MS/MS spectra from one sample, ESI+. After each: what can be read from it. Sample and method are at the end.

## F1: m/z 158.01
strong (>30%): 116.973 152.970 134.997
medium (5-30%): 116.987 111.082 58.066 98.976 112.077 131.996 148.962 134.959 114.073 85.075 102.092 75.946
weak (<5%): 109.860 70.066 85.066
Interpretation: Likely inorganic or metal-containing ion. Confidence 0.80. Eluted at 7.5 min.

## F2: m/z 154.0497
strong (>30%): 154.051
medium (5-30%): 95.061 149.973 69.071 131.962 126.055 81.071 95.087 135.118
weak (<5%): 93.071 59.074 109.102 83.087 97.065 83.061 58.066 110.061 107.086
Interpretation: By mass alone: 126.055 C6H8NO2+, 110.061 C6H8NO+. Eluted at 7.4 min.

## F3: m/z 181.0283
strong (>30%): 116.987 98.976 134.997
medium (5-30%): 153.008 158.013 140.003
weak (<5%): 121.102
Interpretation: Probably not a sample metabolite as such: calcium adduct ion, CaC6H9N2O2+. Confidence 0.89. Eluted at 7.6 min.

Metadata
Species: Sphingomonas_sp
Instrument: Q Exactive
Preparation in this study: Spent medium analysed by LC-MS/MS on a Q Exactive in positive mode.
Strain: URHD0057
Material: spent medium
Method: Q Exactive, positive mode, LC-MS/MS
Treatment: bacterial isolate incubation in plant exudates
Study: Avena isolates exudates uptake
Tags: Avena, isolates, exudates, uptake
MassIVE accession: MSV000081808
